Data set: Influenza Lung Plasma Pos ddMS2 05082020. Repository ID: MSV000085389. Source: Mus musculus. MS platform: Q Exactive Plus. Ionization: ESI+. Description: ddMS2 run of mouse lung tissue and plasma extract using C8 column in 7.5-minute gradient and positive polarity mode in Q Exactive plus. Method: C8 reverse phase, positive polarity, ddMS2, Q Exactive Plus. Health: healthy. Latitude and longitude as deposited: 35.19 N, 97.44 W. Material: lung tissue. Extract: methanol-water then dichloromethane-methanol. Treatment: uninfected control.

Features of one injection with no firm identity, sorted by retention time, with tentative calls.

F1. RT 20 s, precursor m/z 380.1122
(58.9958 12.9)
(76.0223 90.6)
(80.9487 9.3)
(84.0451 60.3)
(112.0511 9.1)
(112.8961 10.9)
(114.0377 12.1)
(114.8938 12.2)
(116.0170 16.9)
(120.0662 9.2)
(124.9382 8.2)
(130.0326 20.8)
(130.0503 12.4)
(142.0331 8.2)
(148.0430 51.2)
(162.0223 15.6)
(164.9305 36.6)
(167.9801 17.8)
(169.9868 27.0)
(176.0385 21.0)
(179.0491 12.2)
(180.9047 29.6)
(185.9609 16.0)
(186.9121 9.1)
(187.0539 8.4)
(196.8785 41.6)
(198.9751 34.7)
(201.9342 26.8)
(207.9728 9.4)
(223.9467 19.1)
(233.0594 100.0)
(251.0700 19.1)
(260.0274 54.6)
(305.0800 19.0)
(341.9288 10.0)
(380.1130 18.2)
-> Best ion formula, uncertain: C13H22N3O8S+. Estimated probability 0.54.
Peak formulas, by exact mass: 58.9958: C2H3S+ | 76.0223: C2H6NS+ | 84.0451: C4H6NO+ | 112.0511: C4H6N3O+ | 114.0377: C5H8NS+ | 116.0170: C4H6NOS+ | 120.0662: C4H10NO3+ | 130.0326: C5H8NOS+ | 130.0503: C5H8NO3+ | 142.0331: C6H8NOS+ | 148.0430: C5H10NO2S+ | 162.0223: C5H8NO3S+ | 176.0385: C6H10NO3S+ | 185.9609: C4N3O4S+ | 187.0539: C7H11N2O2S+ | 233.0594: C8H13N2O4S+ | 251.0700: C8H15N2O5S+ | 260.0274: C12H8N2O3S+• | 380.1130: C13H22N3O8S+ (precursor)

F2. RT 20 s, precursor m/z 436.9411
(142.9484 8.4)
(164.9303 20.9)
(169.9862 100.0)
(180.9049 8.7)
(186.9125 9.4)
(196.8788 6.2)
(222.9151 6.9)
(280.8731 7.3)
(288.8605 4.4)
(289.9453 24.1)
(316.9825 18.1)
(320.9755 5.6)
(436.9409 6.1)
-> Likely inorganic or metal-containing ion. Estimated probability 0.80.

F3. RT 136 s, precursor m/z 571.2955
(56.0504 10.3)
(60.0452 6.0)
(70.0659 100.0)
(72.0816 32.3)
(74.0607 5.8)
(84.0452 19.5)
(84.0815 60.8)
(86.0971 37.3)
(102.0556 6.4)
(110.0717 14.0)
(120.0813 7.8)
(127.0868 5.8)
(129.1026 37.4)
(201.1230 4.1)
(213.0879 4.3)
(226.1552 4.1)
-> Fragments with one fitting formula: 120.0813 C8H10N+, 110.0717 C5H8N3+, 102.0556 C4H8NO2+, 86.0971 C5H12N+, 84.0815 C5H10N+, 84.0452 C4H6NO+, 74.0607 C3H8NO+, 72.0816 C4H10N+, 70.0659 C4H8N+, 60.0452 C2H6NO+, 56.0504 C3H6N+. No confident formula. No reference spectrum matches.

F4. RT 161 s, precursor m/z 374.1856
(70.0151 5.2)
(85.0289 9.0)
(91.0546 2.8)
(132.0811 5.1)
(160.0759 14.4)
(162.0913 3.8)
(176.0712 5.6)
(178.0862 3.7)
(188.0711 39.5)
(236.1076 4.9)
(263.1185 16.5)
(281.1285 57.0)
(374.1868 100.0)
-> Ion C23H24N3O2+, likely [M+H]+ of C23H23N3O2; structure open. Estimated probability 0.96.
Peak formulas, by exact mass: 85.0289: C4H5O2+ | 91.0546: C7H7+ | 132.0811: C9H10N+ | 160.0759: C10H10NO+ | 162.0913: C10H12NO+ | 176.0712: C10H10NO2+ | 178.0862: C10H12NO2+ | 188.0711: C11H10NO2+ | 236.1076: C16H14NO+ | 263.1185: C17H15N2O+ | 374.1868: C23H24N3O2+ (precursor)
Structure candidates for C23H23N3O2 [M+H]+, most likely first: CC1=C(C(=O)Nc2ccccc2)C(c2cccc(N)c2)C2=C(CCCC2=O)N1 (in silico), p=7% | CC1=C(C(=O)Nc2ccccc2)C(c2ccc(N)cc2)C2=C(CCCC2=O)N1 (in silico), p=3% | none of these, p=90%

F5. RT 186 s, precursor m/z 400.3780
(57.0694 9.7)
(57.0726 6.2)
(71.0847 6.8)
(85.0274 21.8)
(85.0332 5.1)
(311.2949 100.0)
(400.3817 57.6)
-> Ion formula C24H50NO3+; adduct and structure open. Likely class: Fatty Acyls. This scan alone may not settle the call. Estimated probability 0.98.
Peak formulas, by exact mass: 57.0694: C4H9+ | 311.2949: C20H39O2+ (C4H11NO lost) | 400.3817: C24H50NO3+ (precursor)

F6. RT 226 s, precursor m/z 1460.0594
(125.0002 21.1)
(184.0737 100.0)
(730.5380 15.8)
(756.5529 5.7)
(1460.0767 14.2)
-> Likely the lipid PC 32:2 (C40H76NO8P, [2M+H]+). Another ion of the same compound would help confirm this. Estimated probability 0.79.
Peak formulas, by exact mass: 125.0002: C2H6O4P+ | 184.0737: C5H15NO4P+ | 1460.0767: C80H153N2O16P2+ (precursor)

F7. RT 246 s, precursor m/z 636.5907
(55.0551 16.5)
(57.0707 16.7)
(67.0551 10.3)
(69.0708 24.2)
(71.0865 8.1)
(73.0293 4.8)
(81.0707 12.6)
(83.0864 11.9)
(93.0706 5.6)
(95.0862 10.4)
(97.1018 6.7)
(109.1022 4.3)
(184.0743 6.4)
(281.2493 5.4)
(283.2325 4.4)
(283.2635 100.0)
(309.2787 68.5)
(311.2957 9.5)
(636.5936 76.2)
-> Fragments with one fitting formula: 97.1018 C7H13+, 95.0862 C7H11+, 93.0706 C7H9+, 83.0864 C6H11+, 81.0707 C6H9+, 71.0865 C5H11+, 69.0708 C5H9+, 67.0551 C5H7+, 57.0707 C4H9+, 55.0551 C4H7+. No confident formula. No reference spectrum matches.

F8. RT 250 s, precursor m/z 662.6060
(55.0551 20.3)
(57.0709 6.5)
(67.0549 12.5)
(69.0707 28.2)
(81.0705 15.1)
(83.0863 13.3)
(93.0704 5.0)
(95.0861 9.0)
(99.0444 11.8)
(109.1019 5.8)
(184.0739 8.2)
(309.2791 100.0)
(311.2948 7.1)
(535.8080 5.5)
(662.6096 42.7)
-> Ion C42H80NO4+, likely [M]+ of C42H80NO4; structure open. Likely class: Fatty Acyls. Estimated probability 0.83.
Peak formulas, by exact mass: 55.0551: C4H7+ | 57.0709: C4H9+ | 67.0549: C5H7+ | 69.0707: C5H9+ | 81.0705: C6H9+ | 83.0863: C6H11+ | 93.0704: C7H9+ | 95.0861: C7H11+ | 99.0444: C5H7O2+ | 109.1019: C8H13+ | 309.2791: C20H37O2+ | 311.2948: C20H39O2+ | 662.6096: C42H80NO4+ (precursor)
Structure candidates for C42H80NO4 [M]+, most likely first: dimethyl-bis[2-[(Z)-octadec-9-enoyl]oxyethyl]azanium, CCCCCCCCC=CCCCCCCCC(=O)OCC[N+](C)(C)CCOC(=O)CCCCCCCC=CCCCCCCCC, p=47% | none of these, p=53%

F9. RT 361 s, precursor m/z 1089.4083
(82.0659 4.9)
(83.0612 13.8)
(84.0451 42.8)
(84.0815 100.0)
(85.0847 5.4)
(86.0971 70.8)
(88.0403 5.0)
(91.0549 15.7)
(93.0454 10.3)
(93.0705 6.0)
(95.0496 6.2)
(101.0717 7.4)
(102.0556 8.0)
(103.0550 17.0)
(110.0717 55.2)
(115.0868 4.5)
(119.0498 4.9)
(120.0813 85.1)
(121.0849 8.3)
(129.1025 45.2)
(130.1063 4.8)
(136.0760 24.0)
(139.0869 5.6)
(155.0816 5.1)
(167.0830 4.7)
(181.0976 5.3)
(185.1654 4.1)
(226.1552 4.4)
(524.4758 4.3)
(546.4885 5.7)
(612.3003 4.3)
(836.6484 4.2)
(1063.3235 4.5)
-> Fragments with one fitting formula: 120.0813 C8H10N+, 110.0717 C5H8N3+, 103.0550 C8H7+, 102.0556 C4H8NO2+, 101.0717 C4H9N2O+, 95.0496 C6H7O+, 93.0705 C7H9+, 93.0454 C5H5N2+, 91.0549 C7H7+, 86.0971 C5H12N+, 84.0815 C5H10N+, 84.0451 C4H6NO+, 83.0612 C4H7N2+. No confident formula. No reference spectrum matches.

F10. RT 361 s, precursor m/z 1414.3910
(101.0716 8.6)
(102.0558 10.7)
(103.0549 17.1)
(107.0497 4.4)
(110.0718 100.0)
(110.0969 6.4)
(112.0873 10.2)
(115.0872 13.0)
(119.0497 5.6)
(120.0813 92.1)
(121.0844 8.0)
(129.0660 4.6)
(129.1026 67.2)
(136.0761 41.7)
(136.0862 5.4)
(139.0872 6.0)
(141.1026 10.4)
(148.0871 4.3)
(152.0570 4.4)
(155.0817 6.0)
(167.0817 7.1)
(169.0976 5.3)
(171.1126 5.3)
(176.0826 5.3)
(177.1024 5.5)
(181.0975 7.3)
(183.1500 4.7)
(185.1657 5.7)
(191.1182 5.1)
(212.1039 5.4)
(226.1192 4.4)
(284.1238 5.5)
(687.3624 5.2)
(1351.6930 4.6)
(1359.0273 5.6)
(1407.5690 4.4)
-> Fragments with one fitting formula: 139.0872 C7H11N2O+, 120.0813 C8H10N+, 115.0872 C5H11N2O+, 112.0873 C5H10N3+, 110.0969 C7H12N+, 110.0718 C5H8N3+, 103.0549 C8H7+, 102.0558 C4H8NO2+, 101.0716 C4H9N2O+. No confident formula. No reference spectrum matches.
